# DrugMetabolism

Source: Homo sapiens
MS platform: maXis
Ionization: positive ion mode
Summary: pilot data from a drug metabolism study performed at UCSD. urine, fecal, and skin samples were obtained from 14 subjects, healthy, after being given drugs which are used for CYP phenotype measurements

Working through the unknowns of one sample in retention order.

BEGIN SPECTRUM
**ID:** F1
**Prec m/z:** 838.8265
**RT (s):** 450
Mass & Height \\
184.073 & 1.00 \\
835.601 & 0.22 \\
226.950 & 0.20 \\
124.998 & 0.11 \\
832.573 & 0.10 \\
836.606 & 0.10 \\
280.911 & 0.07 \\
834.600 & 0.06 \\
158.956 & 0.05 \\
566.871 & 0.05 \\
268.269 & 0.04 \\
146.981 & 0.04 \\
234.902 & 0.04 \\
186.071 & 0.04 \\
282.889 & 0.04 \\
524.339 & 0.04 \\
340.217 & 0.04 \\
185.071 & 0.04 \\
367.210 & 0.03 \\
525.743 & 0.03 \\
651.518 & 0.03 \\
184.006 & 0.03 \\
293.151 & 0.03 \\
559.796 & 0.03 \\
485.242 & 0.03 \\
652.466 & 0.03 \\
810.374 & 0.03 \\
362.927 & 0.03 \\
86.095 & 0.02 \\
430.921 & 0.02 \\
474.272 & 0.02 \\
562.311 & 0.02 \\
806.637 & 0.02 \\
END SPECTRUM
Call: Reads as salt cluster ion (C12H8O20F6Na11+). A better scan would help confirm this.

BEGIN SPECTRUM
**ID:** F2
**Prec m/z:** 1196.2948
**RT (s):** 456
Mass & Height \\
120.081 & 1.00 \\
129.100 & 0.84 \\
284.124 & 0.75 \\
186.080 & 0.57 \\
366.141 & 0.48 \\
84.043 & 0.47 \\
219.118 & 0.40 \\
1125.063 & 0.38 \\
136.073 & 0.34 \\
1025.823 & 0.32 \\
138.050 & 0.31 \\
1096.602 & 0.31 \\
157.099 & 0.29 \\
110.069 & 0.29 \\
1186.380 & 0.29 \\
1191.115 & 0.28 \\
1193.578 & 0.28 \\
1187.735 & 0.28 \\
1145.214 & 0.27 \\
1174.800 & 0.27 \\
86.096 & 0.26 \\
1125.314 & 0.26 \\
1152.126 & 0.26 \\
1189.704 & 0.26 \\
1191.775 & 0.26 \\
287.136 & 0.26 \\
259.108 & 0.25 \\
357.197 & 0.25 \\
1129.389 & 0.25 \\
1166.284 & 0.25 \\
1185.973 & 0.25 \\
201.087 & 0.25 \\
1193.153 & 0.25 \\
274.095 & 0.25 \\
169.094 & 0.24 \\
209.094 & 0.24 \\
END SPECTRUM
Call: Mass differences fit CH2O to 1166.284. Low-mass fragments fit 120.081 C8H10N+, 86.096 C5H12N+. No formula scored well. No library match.

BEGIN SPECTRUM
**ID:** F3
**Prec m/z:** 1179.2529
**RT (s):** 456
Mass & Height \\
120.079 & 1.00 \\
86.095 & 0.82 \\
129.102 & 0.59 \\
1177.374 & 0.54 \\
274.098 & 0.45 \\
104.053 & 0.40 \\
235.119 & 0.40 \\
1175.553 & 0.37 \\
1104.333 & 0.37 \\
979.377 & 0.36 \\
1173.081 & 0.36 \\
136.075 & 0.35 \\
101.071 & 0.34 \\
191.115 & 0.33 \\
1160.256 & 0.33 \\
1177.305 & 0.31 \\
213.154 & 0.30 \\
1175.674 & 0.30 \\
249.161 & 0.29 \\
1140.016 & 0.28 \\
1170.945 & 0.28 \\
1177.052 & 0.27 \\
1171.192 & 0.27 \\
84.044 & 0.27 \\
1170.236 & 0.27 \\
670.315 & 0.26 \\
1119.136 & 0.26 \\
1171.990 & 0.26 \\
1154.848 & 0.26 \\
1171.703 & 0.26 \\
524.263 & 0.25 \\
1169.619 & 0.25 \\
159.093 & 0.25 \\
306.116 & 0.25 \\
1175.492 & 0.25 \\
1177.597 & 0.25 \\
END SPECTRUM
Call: Low-mass fragments fit 101.071 C4H9N2O+, 86.095 C5H12N+. No formula scored well. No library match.
